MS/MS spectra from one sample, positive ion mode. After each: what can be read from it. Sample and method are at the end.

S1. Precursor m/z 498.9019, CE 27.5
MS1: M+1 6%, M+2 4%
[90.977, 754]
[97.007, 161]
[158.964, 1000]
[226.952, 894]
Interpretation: Reads as salt cluster ion (C7H3O10F6Na6+). It comes off at 524 s.

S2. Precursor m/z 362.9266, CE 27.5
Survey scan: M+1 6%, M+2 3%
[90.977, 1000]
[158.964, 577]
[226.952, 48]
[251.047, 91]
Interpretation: Reads as salt cluster ion (C5H5O10Na6+). It comes off at 526 s.

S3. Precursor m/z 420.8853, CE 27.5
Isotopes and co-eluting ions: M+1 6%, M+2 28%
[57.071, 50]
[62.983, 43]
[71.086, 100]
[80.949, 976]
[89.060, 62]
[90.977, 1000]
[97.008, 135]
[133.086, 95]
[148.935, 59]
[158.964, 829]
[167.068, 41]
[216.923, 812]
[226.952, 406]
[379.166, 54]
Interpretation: Likely inorganic or metal-containing ion. It comes off at 526 s.

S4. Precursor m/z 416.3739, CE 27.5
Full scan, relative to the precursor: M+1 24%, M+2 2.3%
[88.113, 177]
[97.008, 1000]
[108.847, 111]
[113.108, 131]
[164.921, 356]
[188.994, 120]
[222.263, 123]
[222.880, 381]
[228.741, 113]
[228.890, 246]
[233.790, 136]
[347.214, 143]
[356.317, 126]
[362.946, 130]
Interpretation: Ion formula probably C24H50NO4+. This scan alone may not settle the call. Some main peaks are unassigned, so the spectrum may be mixed. It comes off at 526 s.

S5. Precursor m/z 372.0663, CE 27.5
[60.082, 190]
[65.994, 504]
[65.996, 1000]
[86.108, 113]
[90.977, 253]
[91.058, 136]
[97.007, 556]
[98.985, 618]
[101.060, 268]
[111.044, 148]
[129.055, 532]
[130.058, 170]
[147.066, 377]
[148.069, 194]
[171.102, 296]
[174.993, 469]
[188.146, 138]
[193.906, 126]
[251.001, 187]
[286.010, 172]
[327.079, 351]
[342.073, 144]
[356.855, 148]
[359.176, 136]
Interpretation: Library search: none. No confident formula. By mass alone: 171.102 C9H15O3+, 147.066 C6H11O4+, 129.055 C6H9O3+, 111.044 C6H7O2+, 101.060 C5H9O2+. The spectrum may be mixed. It comes off at 526 s.

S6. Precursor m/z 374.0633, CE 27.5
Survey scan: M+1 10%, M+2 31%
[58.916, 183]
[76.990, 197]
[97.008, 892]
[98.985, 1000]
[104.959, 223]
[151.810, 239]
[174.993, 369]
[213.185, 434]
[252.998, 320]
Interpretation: Likely inorganic or metal-containing ion. This scan alone may not settle the call. It comes off at 526 s.

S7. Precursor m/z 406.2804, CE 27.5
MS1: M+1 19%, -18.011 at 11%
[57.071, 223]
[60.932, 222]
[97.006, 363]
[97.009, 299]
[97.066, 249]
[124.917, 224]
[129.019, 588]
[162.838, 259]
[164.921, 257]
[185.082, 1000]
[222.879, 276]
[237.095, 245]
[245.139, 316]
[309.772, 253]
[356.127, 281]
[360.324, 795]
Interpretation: Ion formula probably C20H40NO7+. Some main peaks are unassigned, so the spectrum may be mixed. It comes off at 527 s.

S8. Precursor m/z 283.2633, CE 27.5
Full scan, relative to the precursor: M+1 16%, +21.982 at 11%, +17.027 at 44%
[55.055, 64] C4H7+
[57.034, 53] C3H5O+
[57.071, 162] C4H9+
[67.055, 99] C5H7+
[69.071, 211] C5H9+
[71.050, 65] C4H7O+
[71.086, 161] C5H11+
[81.071, 297] C6H9+
[83.086, 279] C6H11+
[85.065, 67] C5H9O+
[85.102, 79] C6H13+
[89.060, 137]
[95.086, 464] C7H11+
[97.006, 269]
[97.010, 81]
[97.065, 74] C6H9O+
[97.102, 214] C7H13+
[107.086, 89] C8H11+
[109.102, 279] C8H13+
[111.081, 74] C7H11O+
[111.117, 65] C8H15+
[114.962, 72]
[121.102, 131] C9H13+
[123.081, 64] C8H11O+
[123.117, 109] C9H15+
[133.086, 118]
[135.117, 177] C10H15+
[137.133, 110] C10H17+
[147.998, 83]
[149.133, 88] C11H17+
[163.148, 55]
[164.921, 240]
[228.956, 55]
[247.243, 122] C18H31+
[266.113, 52]
[283.264, 1000] C18H35O2+ precursor
Interpretation: Ion C18H35O2+, likely [M+H]+ of C18H34O2; structure open. It comes off at 527 s.

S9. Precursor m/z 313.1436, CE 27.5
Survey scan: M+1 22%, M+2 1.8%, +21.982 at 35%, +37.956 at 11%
[91.055, 1000] C7H7+
[149.024, 333] C8H5O3+
[159.021, 80]
[191.071, 43] C11H11O3+
[209.081, 63] C11H13O4+
[215.084, 69]
Interpretation: Likely Benzyl butyl phthalate, CCCCOC(=O)c1ccccc1C(=O)OCc1ccccc1 or a close isomer (C19H20O4, [M+H]+). Likely class: Benzene and substituted derivatives. It comes off at 528 s.
Possible structures for C19H20O4 [M+H]+ (probability): Benzyl butyl phthalate, CCCCOC(=O)c1ccccc1C(=O)OCc1ccccc1: 83%; none of these: 17%

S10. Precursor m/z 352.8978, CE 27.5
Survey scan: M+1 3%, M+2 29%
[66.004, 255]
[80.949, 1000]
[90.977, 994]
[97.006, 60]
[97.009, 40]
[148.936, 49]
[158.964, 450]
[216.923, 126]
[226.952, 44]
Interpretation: Likely inorganic or metal-containing ion. It comes off at 529 s.

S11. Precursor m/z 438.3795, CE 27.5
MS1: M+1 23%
[65.933, 548]
[69.071, 47] C5H9+
[71.086, 69] C5H11+
[80.949, 107]
[87.081, 43] C5H11O+
[89.060, 951]
[90.977, 113]
[96.922, 55]
[97.006, 114]
[97.009, 59]
[133.086, 1000]
[149.024, 125]
[149.117, 104] C7H17O3+
[151.097, 98] C6H15O4+
[158.964, 61]
[167.034, 49]
[177.113, 234]
[195.123, 56] C8H19O5+
[239.150, 500] C10H23O6+
[278.802, 46]
[333.738, 44]
[397.146, 48]
[401.912, 41]
Interpretation: Ion C23H52NO6+, likely [M+NH4]+ of C23H48O6; structure open. It comes off at 529 s.
Possible structures for C23H48O6 [M+NH4]+ (probability): 2-[2-[2-[2-(2-tridecoxyethoxy)ethoxy]ethoxy]ethoxy]ethanol, CCCCCCCCCCCCCOCCOCCOCCOCCOCCO: 30%; CCCCCCCCCCCC(C)OCCOCCOCCOCCOCCO (in silico): 7%; none of these: 63%

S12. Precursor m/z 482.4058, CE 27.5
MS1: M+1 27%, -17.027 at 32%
[80.884, 50]
[89.060, 1000]
[90.977, 81]
[97.005, 91]
[97.009, 156]
[102.010, 41]
[107.071, 64] C4H11O3+
[133.086, 928]
[136.849, 43]
[149.118, 174] C7H17O3+
[170.984, 49]
[177.112, 207]
[195.123, 53] C8H19O5+
[218.920, 54]
[239.149, 104] C10H23O6+
[282.280, 46]
[283.175, 247] C12H27O7+
[283.283, 56]
[412.450, 48]
[441.300, 57]
Interpretation: Ion C25H56NO7+, likely [M+NH4]+ of C25H52O7; structure open. It comes off at 529 s.
Possible structures for C25H52O7 [M+NH4]+ (probability): CCCCCCCCCCCCCOCCOCCOCCOCCOCCOCCO: 27%; CCCCCCCCCCCC(C)OCCOCCOCCOCCOCCOCCO (in silico): 8%; none of these: 65%

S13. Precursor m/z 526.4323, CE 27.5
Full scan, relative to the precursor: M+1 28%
[66.003, 639]
[89.060, 1000]
[97.007, 226]
[107.071, 55] C4H11O3+
[107.850, 49]
[128.954, 316]
[130.939, 51]
[133.086, 972]
[149.118, 146] C7H17O3+
[168.109, 51]
[177.113, 247]
[194.142, 59]
[195.876, 50]
[216.924, 51]
[243.244, 87]
[327.202, 190] C14H31O8+
[366.801, 69]
Interpretation: Ion C27H60NO8+, likely [M+NH4]+ of C27H56O8; structure open. Likely class: Organooxygen compounds. This scan alone may not settle the call. It comes off at 529 s.
Possible structures for C27H56O8 [M+NH4]+ (probability): CCCCCCCCCCCCCOCCOCCOCCOCCOCCOCCOCCO: 17%; CCCCCCCCCCCC(C)OCCOCCOCCOCCOCCOCCOCCO (in silico): 9%; none of these: 74%

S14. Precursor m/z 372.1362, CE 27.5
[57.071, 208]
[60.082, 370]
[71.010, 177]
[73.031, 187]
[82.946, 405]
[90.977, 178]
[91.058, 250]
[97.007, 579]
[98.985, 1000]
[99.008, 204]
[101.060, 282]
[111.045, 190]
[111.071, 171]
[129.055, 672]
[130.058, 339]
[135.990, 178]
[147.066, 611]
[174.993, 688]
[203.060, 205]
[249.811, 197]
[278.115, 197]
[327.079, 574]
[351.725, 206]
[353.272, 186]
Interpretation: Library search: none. No confident formula. Losses from the precursor: C2H7N to 327.079. By mass alone: 147.066 C6H11O4+, 129.055 C6H9O3+, 111.045 C6H7O2+, 101.060 C5H9O2+, 99.008 C4H3O3+. The spectrum may be mixed. It comes off at 529 s.

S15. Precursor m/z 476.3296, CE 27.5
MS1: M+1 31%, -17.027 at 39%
[57.071, 66] C4H9+
[89.060, 69]
[90.977, 94]
[97.006, 154] CH6O3P+
[103.140, 45]
[133.086, 68]
[158.964, 74]
[205.097, 47]
[224.877, 45]
[232.909, 61]
[283.112, 58]
[291.115, 202] C16H20O3P+
[347.178, 1000] C20H28O3P+
[403.241, 181] C24H36O3P+
[407.235, 197]
[463.299, 83]
Interpretation: Tentatively bis(2,4-ditert-butylphenyl) hydrogen phosphite, CC(C)(C)c1ccc(OP(O)Oc2ccc(C(C)(C)C)cc2C(C)(C)C)c(C(C)(C)C)c1 (C28H43O3P, [M+NH4]+). It comes off at 530 s.
Possible structures for C28H43O3P [M+NH4]+ (probability): bis(2,4-ditert-butylphenyl) hydrogen phosphite, CC(C)(C)c1ccc(OP(O)Oc2ccc(C(C)(C)C)cc2C(C)(C)C)c(C(C)(C)C)c1: 55%; none of these: 45%

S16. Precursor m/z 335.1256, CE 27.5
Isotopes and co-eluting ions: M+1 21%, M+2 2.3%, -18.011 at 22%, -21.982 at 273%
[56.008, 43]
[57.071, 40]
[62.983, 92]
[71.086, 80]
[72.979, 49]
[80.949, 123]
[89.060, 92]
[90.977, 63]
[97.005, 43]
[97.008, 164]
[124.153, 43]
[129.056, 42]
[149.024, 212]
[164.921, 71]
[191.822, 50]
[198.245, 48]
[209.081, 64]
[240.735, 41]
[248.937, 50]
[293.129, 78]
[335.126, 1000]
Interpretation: Ion formula C19H20NaO4+; adduct and structure open. Another ion of the same compound would help confirm this. It comes off at 531 s.

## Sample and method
Organism or sample type: Homo sapiens
Acquired on: Thermo Q Exactive Orbitrap
Preparation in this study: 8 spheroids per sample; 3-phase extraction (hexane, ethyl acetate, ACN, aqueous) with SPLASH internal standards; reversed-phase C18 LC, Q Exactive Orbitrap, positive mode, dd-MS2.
Sample: time: day 19; treatment: adipogenic differentiation cocktail; material: Adipocyte spheroids; strain: TERT-hWA; method: ACN phase; reversed phase C18; positive mode; extract: ACN phase
Title: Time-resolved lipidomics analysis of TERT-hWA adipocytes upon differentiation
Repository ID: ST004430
